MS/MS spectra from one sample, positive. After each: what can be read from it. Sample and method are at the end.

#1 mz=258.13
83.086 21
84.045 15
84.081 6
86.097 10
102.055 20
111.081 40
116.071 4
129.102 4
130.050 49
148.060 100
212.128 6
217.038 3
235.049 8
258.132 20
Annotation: Small ions: 102.055 C4H8NO2+, 86.097 C5H12N+, 84.081 C5H10N+, 83.086 C6H11+. No formula scored well. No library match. Observed at 2.8 min.

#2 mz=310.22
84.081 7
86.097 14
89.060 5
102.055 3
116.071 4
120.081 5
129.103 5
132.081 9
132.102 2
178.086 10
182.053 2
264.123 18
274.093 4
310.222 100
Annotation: Small ions: 129.103 C6H13N2O+, 120.081 C8H10N+, 102.055 C4H8NO2+, 89.060 C4H9O2+, 86.097 C5H12N+, 84.081 C5H10N+. No formula scored well. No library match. Observed at 2.9 min.

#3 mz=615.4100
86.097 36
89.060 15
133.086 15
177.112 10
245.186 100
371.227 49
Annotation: Small ions: 89.060 C4H9O2+, 86.097 C5H12N+. No formula scored well. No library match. Observed at 2.9 min.

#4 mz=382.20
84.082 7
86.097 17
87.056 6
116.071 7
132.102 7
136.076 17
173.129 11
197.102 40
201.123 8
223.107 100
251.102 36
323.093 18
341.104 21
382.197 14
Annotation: Small ions: 132.102 C6H14NO2+, 116.071 C5H10NO2+, 87.056 C3H7N2O+, 86.097 C5H12N+, 84.082 C5H10N+. No formula scored well. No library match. Observed at 2.9 min.

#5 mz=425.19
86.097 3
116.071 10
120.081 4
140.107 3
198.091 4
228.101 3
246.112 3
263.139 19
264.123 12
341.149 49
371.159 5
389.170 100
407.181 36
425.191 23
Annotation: Small ions: 116.071 C5H10NO2+. No formula scored well. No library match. Observed at 2.9 min.

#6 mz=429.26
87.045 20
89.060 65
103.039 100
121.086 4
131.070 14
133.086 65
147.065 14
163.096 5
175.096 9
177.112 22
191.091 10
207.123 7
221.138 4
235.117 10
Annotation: Small ions: 103.039 C4H7O3+, 89.060 C4H9O2+, 87.045 C4H7O2+. No formula scored well. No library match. Observed at 3.1 min.

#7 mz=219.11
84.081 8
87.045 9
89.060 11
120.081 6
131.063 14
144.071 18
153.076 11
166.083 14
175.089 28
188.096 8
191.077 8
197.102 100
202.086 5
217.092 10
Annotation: Small ions: 120.081 C8H10N+, 89.060 C4H9O2+, 87.045 C4H7O2+, 84.081 C5H10N+. No formula scored well. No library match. Observed at 3.0 min.

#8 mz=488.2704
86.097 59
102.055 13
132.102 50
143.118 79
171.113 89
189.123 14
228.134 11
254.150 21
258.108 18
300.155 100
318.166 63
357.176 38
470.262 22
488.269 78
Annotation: Small ions: 102.055 C4H8NO2+, 86.097 C5H12N+. No formula scored well. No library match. Observed at 2.8 min.

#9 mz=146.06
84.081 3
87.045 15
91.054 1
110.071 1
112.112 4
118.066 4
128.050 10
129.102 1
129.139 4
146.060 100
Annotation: Small ions: 128.050 C9H6N+, 118.066 C8H8N+, 84.081 C5H10N+. No formula scored well. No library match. Observed at 3.0 min.

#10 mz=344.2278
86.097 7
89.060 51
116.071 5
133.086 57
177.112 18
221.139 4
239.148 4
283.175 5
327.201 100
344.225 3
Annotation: Small ions: 89.060 C4H9O2+, 86.097 C5H12N+. No formula scored well. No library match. Observed at 3.0 min.

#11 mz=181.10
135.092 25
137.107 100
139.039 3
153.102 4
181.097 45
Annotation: No formula scored well. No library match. Observed at 3.1 min.

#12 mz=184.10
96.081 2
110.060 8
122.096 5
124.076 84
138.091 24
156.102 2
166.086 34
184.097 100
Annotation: No formula scored well. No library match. Observed at 3.0 min.

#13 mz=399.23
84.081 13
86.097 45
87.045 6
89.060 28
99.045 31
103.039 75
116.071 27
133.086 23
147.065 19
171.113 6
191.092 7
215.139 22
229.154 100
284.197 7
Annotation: Small ions: 116.071 C5H10NO2+, 103.039 C4H7O3+, 99.045 C5H7O2+, 89.060 C4H9O2+, 87.045 C4H7O2+, 86.097 C5H12N+, 84.081 C5H10N+. No formula scored well. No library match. Observed at 3.0 min.

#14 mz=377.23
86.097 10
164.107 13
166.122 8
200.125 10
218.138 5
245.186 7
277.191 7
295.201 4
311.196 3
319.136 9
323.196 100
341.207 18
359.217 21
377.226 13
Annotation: Small ions: 86.097 C5H12N+. No formula scored well. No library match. Observed at 2.8 min.

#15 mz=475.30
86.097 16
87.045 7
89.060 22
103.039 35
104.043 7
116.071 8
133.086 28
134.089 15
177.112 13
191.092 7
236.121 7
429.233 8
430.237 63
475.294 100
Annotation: Small ions: 116.071 C5H10NO2+, 103.039 C4H7O3+, 89.060 C4H9O2+, 87.045 C4H7O2+, 86.097 C5H12N+. No formula scored well. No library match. Observed at 3.1 min.

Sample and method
Source: Homo sapiens
Instrument: Q Exactive
Study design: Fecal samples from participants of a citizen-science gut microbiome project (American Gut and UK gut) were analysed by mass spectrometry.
Sample: material: feces; method: Q Exactive
Title: AMG SeedGrant
